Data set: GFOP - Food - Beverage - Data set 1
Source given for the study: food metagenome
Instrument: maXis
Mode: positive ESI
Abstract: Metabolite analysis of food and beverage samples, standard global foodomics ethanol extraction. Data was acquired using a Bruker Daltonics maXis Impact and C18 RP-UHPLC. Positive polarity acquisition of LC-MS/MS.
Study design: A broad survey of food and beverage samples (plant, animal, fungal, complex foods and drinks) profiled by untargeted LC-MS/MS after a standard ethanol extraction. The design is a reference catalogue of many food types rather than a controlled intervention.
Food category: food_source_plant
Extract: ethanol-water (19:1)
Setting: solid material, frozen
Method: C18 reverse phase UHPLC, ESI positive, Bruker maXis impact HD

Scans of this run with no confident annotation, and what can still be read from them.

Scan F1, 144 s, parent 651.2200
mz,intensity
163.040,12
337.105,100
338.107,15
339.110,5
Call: Best ion formula, uncertain: C36H36NaO10+. Estimated probability 0.83.
Peak assignments: 337.105 = C18H18NaO5+; 163.040 = C9H7O3+

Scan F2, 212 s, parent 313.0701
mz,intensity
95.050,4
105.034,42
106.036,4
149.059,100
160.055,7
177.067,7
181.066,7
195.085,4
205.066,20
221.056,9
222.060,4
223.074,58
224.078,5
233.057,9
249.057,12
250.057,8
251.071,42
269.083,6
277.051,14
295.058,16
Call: Best ion formula, uncertain: C17H13O6+. Possibly formed in the source. Estimated probability 0.77.
Peak assignments: 251.071 = C16H11O3+ loss of CH2O3; 223.074 = C15H11O2+ loss of C2H2O4; 205.066 = C15H9O+; 149.059 = C9H9O2+; 105.034 = C7H5O+

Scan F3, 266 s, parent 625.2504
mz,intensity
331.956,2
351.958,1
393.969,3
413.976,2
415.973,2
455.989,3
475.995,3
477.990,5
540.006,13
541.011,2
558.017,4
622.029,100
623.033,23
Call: Best ion formula, uncertain: C30H41O14+. Some main peaks are unassigned, so the spectrum may be mixed.

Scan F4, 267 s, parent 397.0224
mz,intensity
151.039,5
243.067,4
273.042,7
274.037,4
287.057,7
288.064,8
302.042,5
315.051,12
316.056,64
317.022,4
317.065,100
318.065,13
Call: Ion C16H13O10S+, likely [M+H]+ of C16H12O10S; structure open. Class: Flavonoids. Estimated probability 0.83.
Candidates for C16H12O10S [M+H]+, with the chance of each: 0.43 Rhamnetin 3-O-sulfate, COc1cc(O)c2c(=O)c(OS(=O)(=O)O)c(-c3ccc(O)c(O)c3)oc2c1; 0.04 COc1cc(O)c2c(=O)c(O)c(-c3ccc(O)c(OS(=O)(=O)O)c3)oc2c1 (in silico); 0.53 other
Peak assignments: 317.065 = C16H13O7+ loss of SO3; 151.039 = C8H7O3+

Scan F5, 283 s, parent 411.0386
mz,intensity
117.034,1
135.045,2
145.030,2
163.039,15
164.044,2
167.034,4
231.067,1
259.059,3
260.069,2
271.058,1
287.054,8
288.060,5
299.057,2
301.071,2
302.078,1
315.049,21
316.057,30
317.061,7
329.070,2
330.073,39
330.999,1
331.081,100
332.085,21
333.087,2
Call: [M+H]+ of C17H14O10S; a weak lead is Rhamnazin 3-O-sulfate, COc1cc(O)c2c(=O)c(OS(=O)(=O)O)c(-c3ccc(O)c(OC)c3)oc2c1 or something close to it. Estimated probability 0.50.
Peak assignments: 331.081 = C17H15O7+ loss of SO3; 330.073 = C17H14O7+•; 316.057 = C16H12O7+•; 315.049 = C16H11O7+ loss of CH4O3S; 287.054 = C15H11O6+; 163.039 = C9H7O3+

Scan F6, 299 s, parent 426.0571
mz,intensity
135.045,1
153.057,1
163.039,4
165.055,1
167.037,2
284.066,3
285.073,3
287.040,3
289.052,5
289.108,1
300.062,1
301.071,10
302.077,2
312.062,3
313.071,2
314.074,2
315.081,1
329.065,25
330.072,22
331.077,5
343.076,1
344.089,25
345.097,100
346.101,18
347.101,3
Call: Ion C18H17O10S+, likely [M+H]+ of C18H16O10S; structure open. The selected precursor is its M+1 isotope peak. Estimated probability 0.79.

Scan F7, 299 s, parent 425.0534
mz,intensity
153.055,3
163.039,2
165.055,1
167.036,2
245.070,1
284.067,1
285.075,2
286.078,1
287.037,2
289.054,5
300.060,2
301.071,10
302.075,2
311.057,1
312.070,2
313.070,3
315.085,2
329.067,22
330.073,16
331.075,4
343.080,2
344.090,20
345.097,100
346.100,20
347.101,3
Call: Ion C18H17O10S+, likely [M+H]+ of C18H16O10S; structure open. Estimated probability 0.88.
Peak assignments: 345.097 = C18H17O7+ loss of SO3; 344.090 = C18H16O7+•; 330.073 = C17H14O7+•; 329.067 = C17H13O7+ loss of CH4O3S; 301.071 = C16H13O6+; 289.054 = C11H13O9+

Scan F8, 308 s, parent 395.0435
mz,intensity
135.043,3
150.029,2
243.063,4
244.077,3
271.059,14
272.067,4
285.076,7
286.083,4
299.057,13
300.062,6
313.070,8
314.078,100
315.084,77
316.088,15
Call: Ion C17H15O9S+, likely [M+H]+ of C17H14O9S; structure open. Estimated probability 0.85.
Peak assignments: 314.078 = C17H14O6+•; 313.070 = C17H13O6+ loss of H2O3S; 285.076 = C16H13O5+; 271.059 = C15H11O5+
